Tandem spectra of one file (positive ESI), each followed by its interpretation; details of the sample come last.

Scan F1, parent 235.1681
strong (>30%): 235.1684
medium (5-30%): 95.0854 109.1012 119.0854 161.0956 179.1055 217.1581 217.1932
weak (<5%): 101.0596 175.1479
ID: C15H23O2+; most likely C15H22O2 as [M+H]+. No structure assigned. (p = 0.86). Elutes at 20.5 min.
Peak formulas, by exact mass: m/z 235.1684 C15H23O2+ (precursor); m/z 217.1581 C15H21O+; m/z 179.1055 C11H15O2+; m/z 175.1479 C13H19+; m/z 161.0956 C11H13O+; m/z 119.0854 C9H11+; m/z 109.1012 C8H13+; m/z 101.0596 C5H9O2+; m/z 95.0854 C7H11+

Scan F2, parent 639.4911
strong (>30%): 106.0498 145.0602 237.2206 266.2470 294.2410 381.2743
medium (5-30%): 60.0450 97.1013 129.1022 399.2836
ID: C36H67N2O7+; most likely C36H66N2O7 as [M+H]+. No structure assigned. Class: Carboxylic acids and derivatives. (p = 0.99). Elutes at 21.1 min.
Peak formulas, by exact mass: m/z 399.2836 C21H39N2O5+; m/z 381.2743 C21H37N2O4+; m/z 266.2470 C17H32NO+; m/z 237.2206 C16H29O+; m/z 145.0602 C5H9N2O3+; m/z 129.1022 C6H13N2O+; m/z 106.0498 C3H8NO3+; m/z 97.1013 C7H13+; m/z 60.0450 C2H6NO+
Structure candidates for C36H66N2O7 [M+H]+, most likely first: CC(C)CCCCCCCC=CCCC(=O)OC(CCCCCCCCCCC(C)C)CC(=O)NCC(=O)NC(CO)C(=O)O, p=30%; CCCCCC=CCCCCCCCC(=O)OC(CCCCCCCC)CCCCCCC(=O)NCC(=O)NC(CO)C(=O)O, p=11%; something else, p=59%

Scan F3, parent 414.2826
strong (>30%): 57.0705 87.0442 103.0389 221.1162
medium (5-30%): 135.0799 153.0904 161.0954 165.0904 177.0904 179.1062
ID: C22H40NO6+; most likely C22H36O6 as [M+NH4]+. No structure assigned. (p = 0.89). Elutes at 20.6 min.
Peak formulas, by exact mass: m/z 221.1162 C13H17O3+; m/z 179.1062 C11H15O2+; m/z 177.0904 C11H13O2+; m/z 165.0904 C10H13O2+; m/z 161.0954 C11H13O+; m/z 153.0904 C9H13O2+; m/z 135.0799 C9H11O+; m/z 103.0389 C4H7O3+; m/z 87.0442 C4H7O2+; m/z 57.0705 C4H9+

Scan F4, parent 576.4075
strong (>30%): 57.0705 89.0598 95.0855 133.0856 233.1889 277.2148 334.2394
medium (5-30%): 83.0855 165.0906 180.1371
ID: The ion is C30H58NO9+. This scan alone may not settle the call. (p = 0.98). Elutes at 20.6 min.
Peak formulas, by exact mass: m/z 277.2148 C18H29O2+; m/z 233.1889 C16H25O+; m/z 180.1371 C11H18NO+; m/z 165.0906 C10H13O2+; m/z 133.0856 C6H13O3+; m/z 95.0855 C7H11+; m/z 89.0598 C4H9O2+; m/z 83.0855 C6H11+; m/z 57.0705 C4H9+

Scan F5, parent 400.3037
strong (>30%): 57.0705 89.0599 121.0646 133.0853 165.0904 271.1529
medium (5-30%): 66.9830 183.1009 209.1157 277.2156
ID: Likely Triton X-45(n=4), CC(C)(C)CC(C)(C)c1ccc(OCCOCCOCCOCCO)cc1 (C22H38O5, [M+NH4]+). Class: Benzene and substituted derivatives. (p = 0.79). Elutes at 20.5 min.
Peak formulas, by exact mass: m/z 271.1529 C14H23O5+ (piece *c1ccc(OCCOCCOCCOCCO)cc1); m/z 183.1009 C10H15O3+; m/z 165.0904 C10H13O2+; m/z 121.0646 C8H9O+; m/z 57.0705 C4H9+ (piece *C(C)(C)C)
Structure candidates for C22H38O5 [M+NH4]+, most likely first: Triton X-45(n=4), CC(C)(C)CC(C)(C)c1ccc(OCCOCCOCCOCCO)cc1, p=79%; something else, p=21%

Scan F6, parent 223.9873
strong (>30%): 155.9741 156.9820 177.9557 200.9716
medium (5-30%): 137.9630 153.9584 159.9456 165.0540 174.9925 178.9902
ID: Likely inorganic or metal-containing ion. (p = 0.80). Elutes at 20.9 min.

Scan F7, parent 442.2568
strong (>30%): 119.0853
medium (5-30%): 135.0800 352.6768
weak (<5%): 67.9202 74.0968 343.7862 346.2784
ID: Best ion formula, uncertain: C26H36NO5+. (p = 0.53). Elutes at 20.7 min.
Peak formulas, by exact mass: m/z 135.0800 C9H11O+; m/z 119.0853 C9H11+; m/z 74.0968 C4H12N+

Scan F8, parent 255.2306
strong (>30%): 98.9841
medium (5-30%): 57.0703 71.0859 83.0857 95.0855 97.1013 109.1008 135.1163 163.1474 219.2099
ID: The ion is C16H31O2+. Class: Fatty Acyls. (p = 1.00). Elutes at 20.8 min.
Peak formulas, by exact mass: m/z 219.2099 C16H27+; m/z 135.1163 C10H15+; m/z 109.1008 C8H13+; m/z 97.1013 C7H13+; m/z 95.0855 C7H11+; m/z 83.0857 C6H11+; m/z 71.0859 C5H11+; m/z 57.0703 C4H9+

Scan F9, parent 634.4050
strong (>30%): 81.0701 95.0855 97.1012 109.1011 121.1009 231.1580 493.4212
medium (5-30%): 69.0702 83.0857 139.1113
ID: Best ion formula, uncertain: C32H61NO9P+. Class: Glycerophospholipids. This scan alone may not settle the call. (p = 0.86). Elutes at 21.1 min.
Peak formulas, by exact mass: m/z 231.1580 C12H23O4+; m/z 139.1113 C9H15O+; m/z 121.1009 C9H13+; m/z 109.1011 C8H13+; m/z 97.1012 C7H13+; m/z 95.0855 C7H11+; m/z 83.0857 C6H11+; m/z 81.0701 C6H9+; m/z 69.0702 C5H9+

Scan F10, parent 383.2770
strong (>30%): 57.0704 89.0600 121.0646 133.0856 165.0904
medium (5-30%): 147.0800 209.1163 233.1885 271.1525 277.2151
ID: Likely Triton X-45(n=4), CC(C)(C)CC(C)(C)c1ccc(OCCOCCOCCOCCO)cc1 (C22H38O5, [M+H]+). Class: Benzene and substituted derivatives. (p = 0.77). Elutes at 20.5 min.
Peak formulas, by exact mass: m/z 277.2151 C18H29O2+ (piece *CCOCCOc1ccc(C(C)(C)CC(C)(C)C)cc1); m/z 209.1163 C12H17O3+; m/z 165.0904 C10H13O2+; m/z 147.0800 C10H11O+; m/z 121.0646 C8H9O+; m/z 57.0704 C4H9+ (piece *C(C)(C)C)
Structure candidates for C22H38O5 [M+H]+, most likely first: Triton X-45(n=4), CC(C)(C)CC(C)(C)c1ccc(OCCOCCOCCOCCO)cc1, p=77%; something else, p=23%

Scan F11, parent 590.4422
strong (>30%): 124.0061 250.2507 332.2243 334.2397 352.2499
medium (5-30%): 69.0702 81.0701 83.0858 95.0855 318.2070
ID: Tentatively CC(C)CCCCCCCCCC=CC(O)C(CS(=O)(=O)O)NC(=O)C(O)CCCCCCCCCCC(C)C or a related isomer (C32H63NO6S, [M+H]+). (p = 0.50). Elutes at 21.1 min.
Peak formulas, by exact mass: m/z 352.2499 C17H38NO4S+; m/z 334.2397 C17H36NO3S+; m/z 332.2243 C17H34NO3S+; m/z 318.2070 C19H28NO3+; m/z 124.0061 C2H6NO3S+; m/z 95.0855 C7H11+; m/z 83.0858 C6H11+; m/z 81.0701 C6H9+; m/z 69.0702 C5H9+
Structure candidates for C32H63NO6S [M+H]+, most likely first: CC(C)CCCCCCCCCC=CC(O)C(CS(=O)(=O)O)NC(=O)C(O)CCCCCCCCCCC(C)C, p=25%; something else, p=75%

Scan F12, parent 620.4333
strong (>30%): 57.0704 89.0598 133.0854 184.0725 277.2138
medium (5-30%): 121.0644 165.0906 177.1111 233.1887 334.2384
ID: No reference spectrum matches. Formula: undetermined. Low-mass fragments fit 133.0854 C6H13O3+, 121.0644 C8H9O+, 89.0598 C4H9O2+, 57.0704 C4H9+. Possible markers: 133.0854 (polyethylene glycol unit), 89.0598 (polyethylene glycol unit). Elutes at 20.6 min.

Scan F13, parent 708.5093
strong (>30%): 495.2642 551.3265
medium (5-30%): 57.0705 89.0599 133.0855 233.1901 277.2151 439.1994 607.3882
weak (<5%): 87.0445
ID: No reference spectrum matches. Formula: undetermined. Low-mass fragments fit 133.0855 C6H13O3+, 89.0599 C4H9O2+. Possible markers: 89.0599 (polyethylene glycol unit). Elutes at 20.5 min.

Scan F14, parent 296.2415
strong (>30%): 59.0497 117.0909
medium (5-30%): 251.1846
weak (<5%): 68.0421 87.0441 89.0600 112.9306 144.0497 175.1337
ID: C14H34NO5+; most likely C14H30O5 as [M+NH4]+. No structure assigned. (p = 0.71). Elutes at 21.2 min.
Peak formulas, by exact mass: m/z 251.1846 C12H27O5+; m/z 117.0909 C6H13O2+; m/z 89.0600 C4H9O2+; m/z 59.0497 C3H7O+
Structure candidates for C14H30O5 [M+NH4]+, most likely first: CCOCC(C)OCC(C)OCC(C)OCC(C)O, p=27%; 2-[2-[2-(2-ethoxypropoxy)propoxy]propoxy]propan-1-ol, CCOC(C)COC(C)COC(C)COC(C)CO, p=8%; CCOCCCOCCCOCCCOCCCO (in silico), p=3%; something else, p=62%

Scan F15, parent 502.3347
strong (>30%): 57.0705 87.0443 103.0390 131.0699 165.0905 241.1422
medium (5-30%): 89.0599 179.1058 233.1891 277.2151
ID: [M+NH4]+ of C26H44O8; best candidate, uncertain: CC(C)(C)CC(C)(C)c1ccc(OCCOCCOCCOCCOCCOCC(=O)O)cc1. (p = 0.57). Elutes at 20.5 min.
Peak formulas, by exact mass: m/z 277.2151 C18H29O2+; m/z 241.1422 C13H21O4+; m/z 233.1891 C16H25O+; m/z 179.1058 C11H15O2+; m/z 165.0905 C10H13O2+; m/z 131.0699 C6H11O3+; m/z 103.0390 C4H7O3+; m/z 89.0599 C4H9O2+; m/z 87.0443 C4H7O2+; m/z 57.0705 C4H9+
Structure candidates for C26H44O8 [M+NH4]+, most likely first: CC(C)(C)CC(C)(C)c1ccc(OCCOCCOCCOCCOCCOCC(=O)O)cc1, p=57%; CCCCCCCCc1ccc(OCCOCCOCCOCCOCCOCC(=O)O)cc1, p=12%; CCCCCC(C)(C)c1ccc(OCCOCCOCCOCCOCCOCC(=O)O)cc1, p=3%; something else, p=28%

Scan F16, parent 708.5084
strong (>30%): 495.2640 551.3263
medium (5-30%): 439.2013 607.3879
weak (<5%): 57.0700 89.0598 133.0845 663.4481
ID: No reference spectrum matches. Ranked ion formulas (unconfirmed): C44H71NO4P+ 0.15. Elutes at 20.8 min.

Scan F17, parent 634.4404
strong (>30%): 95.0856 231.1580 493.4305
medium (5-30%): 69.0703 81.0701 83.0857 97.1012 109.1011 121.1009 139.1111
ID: The ion is C33H65NO8P+. Class: Glycerophospholipids. (p = 0.99). Elutes at 21.3 min.
Peak formulas, by exact mass: m/z 231.1580 C12H23O4+; m/z 139.1111 C9H15O+; m/z 121.1009 C9H13+; m/z 109.1011 C8H13+; m/z 97.1012 C7H13+; m/z 95.0856 C7H11+; m/z 83.0857 C6H11+; m/z 81.0701 C6H9+; m/z 69.0703 C5H9+

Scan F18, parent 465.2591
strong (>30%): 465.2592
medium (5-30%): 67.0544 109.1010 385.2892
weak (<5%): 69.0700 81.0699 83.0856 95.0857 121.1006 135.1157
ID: The ion is C24H42KO6+. Another ion of the same compound would help confirm this. (p = 0.93). Elutes at 20.5 min.
Peak formulas, by exact mass: m/z 465.2592 C24H42KO6+ (precursor); m/z 135.1157 C10H15+; m/z 121.1006 C9H13+; m/z 109.1010 C8H13+; m/z 95.0857 C7H11+; m/z 83.0856 C6H11+; m/z 81.0699 C6H9+; m/z 69.0700 C5H9+; m/z 67.0544 C5H7+

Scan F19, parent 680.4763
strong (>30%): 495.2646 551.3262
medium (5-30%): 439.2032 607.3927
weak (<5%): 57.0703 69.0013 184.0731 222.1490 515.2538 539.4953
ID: [M+NH4]+ of C42H63O4P; best candidate, uncertain: Tris(2,4-di-tert-butylphenyl)phosphate, CC(C)(C)c1ccc(OP(=O)(Oc2ccc(C(C)(C)C)cc2C(C)(C)C)Oc2ccc(C(C)(C)C)cc2C(C)(C)C)c(C(C)(C)C)c1. (p = 0.63). Elutes at 21.2 min.
Peak formulas, by exact mass: m/z 607.3927 C38H56O4P+; m/z 551.3262 C34H48O4P+; m/z 495.2646 C30H40O4P+; m/z 439.2032 C26H32O4P+; m/z 184.0731 C5H15NO4P+; m/z 57.0703 C4H9+
Structure candidates for C42H63O4P [M+NH4]+, most likely first: Tris(2,4-di-tert-butylphenyl)phosphate, CC(C)(C)c1ccc(OP(=O)(Oc2ccc(C(C)(C)C)cc2C(C)(C)C)Oc2ccc(C(C)(C)C)cc2C(C)(C)C)c(C(C)(C)C)c1, p=63%; something else, p=37%

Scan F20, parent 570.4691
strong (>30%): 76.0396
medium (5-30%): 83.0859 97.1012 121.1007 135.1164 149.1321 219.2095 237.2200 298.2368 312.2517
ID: C33H64NO6+; most likely C33H63NO6 as [M+H]+. No structure assigned. Class: Carboxylic acids and derivatives. (p = 0.80). Elutes at 20.6 min.
Peak formulas, by exact mass: m/z 312.2517 C18H34NO3+; m/z 298.2368 C17H32NO3+; m/z 237.2200 C16H29O+; m/z 219.2095 C16H27+; m/z 149.1321 C11H17+; m/z 135.1164 C10H15+; m/z 121.1007 C9H13+; m/z 97.1012 C7H13+; m/z 83.0859 C6H11+; m/z 76.0396 C2H6NO2+

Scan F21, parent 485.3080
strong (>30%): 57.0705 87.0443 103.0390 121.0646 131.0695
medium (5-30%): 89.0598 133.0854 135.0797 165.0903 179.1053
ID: Tentatively CCCCCCCCc1ccc(OCCOCCOCCOCCOCCOCC(=O)O)cc1 or a related isomer (C26H44O8, [M+H]+). (p = 0.51). Elutes at 20.5 min.
Peak formulas, by exact mass: m/z 165.0903 C10H13O2+; m/z 135.0797 C9H11O+; m/z 133.0854 C6H13O3+; m/z 131.0695 C6H11O3+; m/z 121.0646 C8H9O+; m/z 103.0390 C4H7O3+; m/z 89.0598 C4H9O2+; m/z 87.0443 C4H7O2+; m/z 57.0705 C4H9+
Structure candidates for C26H44O8 [M+H]+, most likely first: CC(C)(C)CC(C)(C)c1ccc(OCCOCCOCCOCCOCCOCC(=O)O)cc1, p=30%; CCCCCCCCc1ccc(OCCOCCOCCOCCOCCOCC(=O)O)cc1, p=29%; something else, p=41%

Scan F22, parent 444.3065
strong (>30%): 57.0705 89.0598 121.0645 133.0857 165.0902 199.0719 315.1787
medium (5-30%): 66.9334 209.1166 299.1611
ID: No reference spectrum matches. Formula: undetermined. Low-mass fragments fit 133.0857 C6H13O3+, 121.0645 C8H9O+, 89.0598 C4H9O2+. Possible markers: 133.0857 (polyethylene glycol unit), 89.0598 (polyethylene glycol unit). Elutes at 20.6 min.

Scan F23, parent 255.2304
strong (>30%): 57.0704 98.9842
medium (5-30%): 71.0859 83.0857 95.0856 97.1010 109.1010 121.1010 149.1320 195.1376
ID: The ion is C16H31O2+. (p = 1.00). Elutes at 21.2 min.
Peak formulas, by exact mass: m/z 121.1010 C9H13+; m/z 109.1010 C8H13+; m/z 97.1010 C7H13+; m/z 95.0856 C7H11+; m/z 83.0857 C6H11+; m/z 71.0859 C5H11+; m/z 57.0704 C4H9+

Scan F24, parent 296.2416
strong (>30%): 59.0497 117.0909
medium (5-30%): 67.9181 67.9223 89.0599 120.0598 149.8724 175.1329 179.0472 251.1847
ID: Best ion formula, uncertain: C14H34NO5+. (p = 0.71). Elutes at 20.4 min.
Peak formulas, by exact mass: m/z 251.1847 C12H27O5+; m/z 117.0909 C6H13O2+; m/z 89.0599 C4H9O2+; m/z 59.0497 C3H7O+
Structure candidates for C14H30O5 [M+NH4]+, most likely first: CCOCC(C)OCC(C)OCC(C)OCC(C)O, p=27%; 2-[2-[2-(2-ethoxypropoxy)propoxy]propoxy]propan-1-ol, CCOC(C)COC(C)COC(C)COC(C)CO, p=8%; CCOCCCOCCCOCCCOCCCO (in silico), p=3%; something else, p=62%

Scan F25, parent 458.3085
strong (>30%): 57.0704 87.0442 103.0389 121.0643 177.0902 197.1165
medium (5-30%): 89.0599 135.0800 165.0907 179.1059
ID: C24H44NO7+; most likely C24H40O7 as [M+NH4]+. No structure assigned. (p = 0.81). Elutes at 20.5 min.
Peak formulas, by exact mass: m/z 197.1165 C11H17O3+; m/z 179.1059 C11H15O2+; m/z 177.0902 C11H13O2+; m/z 165.0907 C10H13O2+; m/z 135.0800 C9H11O+; m/z 121.0643 C8H9O+; m/z 103.0389 C4H7O3+; m/z 87.0442 C4H7O2+; m/z 57.0704 C4H9+
Structure candidates for C24H40O7 [M+NH4]+, most likely first: CC(C)(C)CC(C)(C)c1ccc(OCCOCCOCCOCCOCC(=O)O)cc1 (in silico), p=12%; CCCCCC(C)(C)c1ccc(OCCOCCOCCOCCOCC(=O)O)cc1, p=10%; something else, p=78%

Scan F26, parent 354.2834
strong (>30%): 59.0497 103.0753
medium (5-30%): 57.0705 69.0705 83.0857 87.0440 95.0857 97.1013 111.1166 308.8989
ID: C17H40NO6+; most likely C17H36O6 as [M+NH4]+. No structure assigned. (p = 0.83). Elutes at 20.9 min.
Peak formulas, by exact mass: m/z 111.1166 C8H15+; m/z 103.0753 C5H11O2+; m/z 97.1013 C7H13+; m/z 95.0857 C7H11+; m/z 87.0440 C4H7O2+; m/z 83.0857 C6H11+; m/z 69.0705 C5H9+; m/z 59.0497 C3H7O+; m/z 57.0705 C4H9+
Structure candidates for C17H36O6 [M+NH4]+, most likely first: CCCCOCCOCCOCOCCOCCOCCCC, p=34%; CC(C)COCCOCCOCOCCOCCOCC(C)C, p=5%; something else, p=61%

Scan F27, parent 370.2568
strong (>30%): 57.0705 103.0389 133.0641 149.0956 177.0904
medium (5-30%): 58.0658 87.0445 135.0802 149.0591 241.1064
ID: C20H36NO5+; most likely C20H32O5 as [M+NH4]+. No structure assigned. (p = 0.82). Elutes at 20.7 min.
Peak formulas, by exact mass: m/z 241.1064 C12H17O5+; m/z 177.0904 C11H13O2+; m/z 149.0956 C10H13O+; m/z 149.0591 C9H9O2+; m/z 135.0802 C9H11O+; m/z 133.0641 C9H9O+; m/z 103.0389 C4H7O3+; m/z 87.0445 C4H7O2+; m/z 57.0705 C4H9+
Structure candidates for C20H32O5 [M+NH4]+, most likely first: CC(C)(C)CC(C)(C)c1ccc(OCCOCCOCC(=O)O)cc1 (in silico), p=13%; CCCCCC(C)(C)c1ccc(OCCOCCOCC(=O)O)cc1, p=10%; 2-[2-[2-(4-octylphenoxy)ethoxy]ethoxy]acetic acid, CCCCCCCCc1ccc(OCCOCCOCC(=O)O)cc1, p=3%; something else, p=74%

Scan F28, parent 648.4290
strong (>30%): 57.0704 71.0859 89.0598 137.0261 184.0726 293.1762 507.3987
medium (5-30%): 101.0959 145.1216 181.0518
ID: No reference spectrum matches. Formula: undetermined. Low-mass fragments fit 101.0959 C6H13O+, 89.0598 C4H9O2+, 71.0859 C5H11+, 57.0704 C4H9+. Possible markers: 89.0598 (polyethylene glycol unit). Elutes at 21.2 min.

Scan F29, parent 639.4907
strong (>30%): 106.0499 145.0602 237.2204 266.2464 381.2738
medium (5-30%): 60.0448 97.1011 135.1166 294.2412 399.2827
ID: C36H67N2O7+; most likely C36H66N2O7 as [M+H]+. No structure assigned. (p = 0.99). Elutes at 20.5 min.
Peak formulas, by exact mass: m/z 381.2738 C21H37N2O4+; m/z 294.2412 C18H32NO2+; m/z 266.2464 C17H32NO+; m/z 237.2204 C16H29O+; m/z 145.0602 C5H9N2O3+; m/z 135.1166 C10H15+; m/z 106.0499 C3H8NO3+; m/z 97.1011 C7H13+; m/z 60.0448 C2H6NO+
Structure candidates for C36H66N2O7 [M+H]+, most likely first: CC(C)CCCCCCCC=CCCC(=O)OC(CCCCCCCCCCC(C)C)CC(=O)NCC(=O)NC(CO)C(=O)O, p=30%; CCCCCC=CCCCCCCCC(=O)OC(CCCCCCCC)CCCCCCC(=O)NCC(=O)NC(CO)C(=O)O, p=11%; something else, p=59%

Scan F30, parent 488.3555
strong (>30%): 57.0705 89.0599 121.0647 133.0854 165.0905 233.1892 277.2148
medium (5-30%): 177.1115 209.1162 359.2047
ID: Likely CC(C)(C)CC(C)(C)c1ccc(OCCOCCOCCOCCOCCOCCO)cc1 (C26H46O7, [M+NH4]+). Class: Benzene and substituted derivatives. (p = 0.77). Elutes at 20.5 min.
Peak formulas, by exact mass: m/z 359.2047 C18H31O7+ (piece *c1ccc(OCCOCCOCCOCCOCCOCCO)cc1); m/z 233.1892 C16H25O+ (piece *CCOc1ccc(C(C)(C)CC(C)(C)C)cc1); m/z 209.1162 C12H17O3+; m/z 165.0905 C10H13O2+; m/z 121.0647 C8H9O+; m/z 57.0705 C4H9+ (piece *C(C)(C)C)
Structure candidates for C26H46O7 [M+NH4]+, most likely first: CC(C)(C)CC(C)(C)c1ccc(OCCOCCOCCOCCOCCOCCO)cc1, p=77%; something else, p=23%

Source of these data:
Species: Vibrio lentus
Mass spectrometer: Q Exactive Plus
Preparation in this study: Bacterial metabolite extracts analysed on a Q Exactive Plus LC-MS/MS.
Study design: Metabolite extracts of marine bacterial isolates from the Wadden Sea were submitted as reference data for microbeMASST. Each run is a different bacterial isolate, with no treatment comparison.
Material: bacterial metabolite extract
Setting: Wadden Sea isolate
Study: microbeMASST submission MPI Bremen
